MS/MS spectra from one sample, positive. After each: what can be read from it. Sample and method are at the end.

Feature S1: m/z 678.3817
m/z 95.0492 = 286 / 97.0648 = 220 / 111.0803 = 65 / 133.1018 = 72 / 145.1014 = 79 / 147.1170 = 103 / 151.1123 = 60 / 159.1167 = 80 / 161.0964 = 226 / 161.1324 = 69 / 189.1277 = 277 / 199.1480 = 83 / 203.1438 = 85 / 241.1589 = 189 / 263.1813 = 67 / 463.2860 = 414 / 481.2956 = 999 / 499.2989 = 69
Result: By mass alone: 161.1324 C12H17+, 159.1167 C12H15+, 151.1123 C10H15O+, 147.1170 C11H15+, 145.1014 C11H13+, 133.1018 C10H13+, 111.0803 C7H11O+, 97.0648 C6H9O+, 95.0492 C6H7O+. Ranked ion formulas (unconfirmed): C43H52NO6+ (97% of fragment height). Observed at 3.7 min.

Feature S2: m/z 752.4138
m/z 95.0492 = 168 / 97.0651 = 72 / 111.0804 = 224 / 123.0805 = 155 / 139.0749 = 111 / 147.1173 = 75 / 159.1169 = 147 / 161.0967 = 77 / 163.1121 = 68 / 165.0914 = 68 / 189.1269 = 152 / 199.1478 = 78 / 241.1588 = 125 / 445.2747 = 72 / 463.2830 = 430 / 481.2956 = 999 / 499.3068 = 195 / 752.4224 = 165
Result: By mass alone: 165.0914 C10H13O2+, 163.1121 C11H15O+, 159.1169 C12H15+, 147.1173 C11H15+, 123.0805 C8H11O+, 111.0804 C7H11O+, 97.0651 C6H9O+, 95.0492 C6H7O+. Observed at 3.7 min.

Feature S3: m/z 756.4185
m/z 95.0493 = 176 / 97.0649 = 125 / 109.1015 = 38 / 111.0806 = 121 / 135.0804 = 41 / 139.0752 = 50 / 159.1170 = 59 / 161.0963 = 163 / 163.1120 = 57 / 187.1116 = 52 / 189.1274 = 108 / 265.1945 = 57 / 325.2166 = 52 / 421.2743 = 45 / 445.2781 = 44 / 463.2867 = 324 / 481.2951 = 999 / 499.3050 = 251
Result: Likely formula C38H58O14 ([M+NH4]+, ion C38H62NO14+). Observed at 3.7 min.

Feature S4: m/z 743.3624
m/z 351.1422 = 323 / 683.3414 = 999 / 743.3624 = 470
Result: [M+Na]+ of C38H56O13; probably Cucurbitacin B 2-O-beta-D-glucoside, CC(=O)OC(C)(C)C=CC(=O)C(C)(O)C1C(O)CC2(C)C3CC=C4C(CC(OC5OC(CO)C(O)C(O)C5O)C(=O)C4(C)C)C3(C)C(=O)CC12C or a near isomer. Likely class: Steroids and steroid derivatives. Estimated probability 0.87. Observed at 3.7 min.
Chance of each structure for C38H56O13 [M+Na]+: Cucurbitacin B 2-O-beta-D-glucoside, CC(=O)OC(C)(C)C=CC(=O)C(C)(O)C1C(O)CC2(C)C3CC=C4C(CC(OC5OC(CO)C(O)C(O)C5O)C(=O)C4(C)C)C3(C)C(=O)CC12C (49%) | CC(=O)OC(C)(C)C=CC(=O)C(C)(O)C1C(OC2OC(CO)C(O)C(O)C2O)CC2(C)C3CC=C4C(CC(O)C(=O)C4(C)C)C3(C)C(=O)CC12C (5%) | CC(=O)OC(C)(C)C=CC(=O)C(C)(O)C1C(O)CC2(C)C3CC=C4C(CC5OC6OC(CO)C(O)C(O)C6OC5(O)C4(C)C)C3(C)C(=O)CC12C (5%) | not listed (41%)
Peak formulas, by exact mass: m/z 351.1422 C16H24NaO7+ | m/z 683.3414 C36H52NaO11+ (C2H4O2 lost) | m/z 743.3624 precursor

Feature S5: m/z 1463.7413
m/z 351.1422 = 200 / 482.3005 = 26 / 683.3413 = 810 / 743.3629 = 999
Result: Best ion formula, uncertain: C76H112NaO26+. Much of the strong signal is not assigned to this ion. Observed at 3.7 min.

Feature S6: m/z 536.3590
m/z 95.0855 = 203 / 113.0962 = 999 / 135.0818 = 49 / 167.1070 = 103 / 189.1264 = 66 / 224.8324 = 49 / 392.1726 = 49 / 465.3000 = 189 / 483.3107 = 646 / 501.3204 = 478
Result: [M+NH4]+ of C30H46O7; best candidate, uncertain: Cucurbitacin R, CC(C)(O)CCC(=O)C(C)(O)C1C(O)CC2(C)C3CC=C4C(CC(O)C(=O)C4(C)C)C3(C)C(=O)CC12C. Estimated probability 0.54. Observed at 3.7 min.
Chance of each structure for C30H46O7 [M+NH4]+: Cucurbitacin R, CC(C)(O)CCC(=O)C(C)(O)C1C(O)CC2(C)C3CC=C4C(CC(O)C(=O)C4(C)C)C3(C)C(=O)CC12C (54%) | not listed (46%)
Peak formulas, by exact mass: m/z 95.0855 C7H11+ | m/z 113.0962 C7H13O+ | m/z 167.1070 C10H15O2+ | m/z 465.3000 C30H41O4+ (H9NO3 lost) | m/z 483.3107 C30H43O5+ (2 H2O + NH3 lost) | m/z 501.3204 C30H45O6+ (H2O + NH3 lost)

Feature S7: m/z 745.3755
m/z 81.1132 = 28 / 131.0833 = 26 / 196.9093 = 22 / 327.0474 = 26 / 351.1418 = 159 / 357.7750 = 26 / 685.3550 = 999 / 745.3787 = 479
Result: Best ion formula, uncertain: C38H58NaO13+. This scan alone may not settle the call. Estimated probability 0.87. Observed at 3.8 min.
Chance of each structure for C38H58O13 [M+Na]+: Arvenin II, CC(=O)OC(C)(C)CCC(=O)C(C)(O)C1C(O)CC2(C)C3CC=C4C(CC(OC5OC(CO)C(O)C(O)C5O)C(=O)C4(C)C)C3(C)C(=O)CC12C (12%) | not listed (88%)
Peak formulas, by exact mass: m/z 351.1418 C16H24NaO7+ | m/z 685.3550 C36H54NaO11+ (C2H4O2 lost) | m/z 745.3787 precursor

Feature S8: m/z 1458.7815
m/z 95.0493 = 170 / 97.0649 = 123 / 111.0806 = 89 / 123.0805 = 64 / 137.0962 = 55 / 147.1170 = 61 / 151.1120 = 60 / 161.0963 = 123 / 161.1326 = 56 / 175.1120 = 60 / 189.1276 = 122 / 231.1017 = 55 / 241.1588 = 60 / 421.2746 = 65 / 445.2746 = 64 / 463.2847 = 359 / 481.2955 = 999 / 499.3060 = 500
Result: [2M+NH4]+ of C38H56O13; a weak lead is Cucurbitacin B 2-O-beta-D-glucoside, CC(=O)OC(C)(C)C=CC(=O)C(C)(O)C1C(O)CC2(C)C3CC=C4C(CC(OC5OC(CO)C(O)C(O)C5O)C(=O)C4(C)C)C3(C)C(=O)CC12C or something close to it. This ion alone may not settle the call. Estimated probability 0.69. Observed at 3.7 min.
Peak formulas, by exact mass: m/z 95.0493 C6H7O+ | m/z 97.0649 C6H9O+ | m/z 111.0806 C7H11O+ | m/z 123.0805 C8H11O+ | m/z 137.0962 C9H13O+ | m/z 147.1170 C11H15+ | m/z 151.1120 C10H15O+ | m/z 161.0963 C11H13O+ | m/z 161.1326 C12H17+ | m/z 175.1120 C12H15O+ | m/z 189.1276 C13H17O+ | m/z 231.1017 C14H15O3+ | m/z 241.1588 C17H21O+ | m/z 421.2746 C28H37O3+ | m/z 445.2746 C30H37O3+ | m/z 463.2847 C30H39O4+ | m/z 481.2955 C30H41O5+ | m/z 499.3060 C30H43O6+

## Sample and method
Organism: Cucumis melo
MS platform: Q Exactive
Preparation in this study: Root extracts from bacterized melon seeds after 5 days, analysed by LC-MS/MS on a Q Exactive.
Material: seed root
Setting: root position: extremo
Treatment: uninoculated control
Time: 5 days
Dataset: Bacterized roots 3
MassIVE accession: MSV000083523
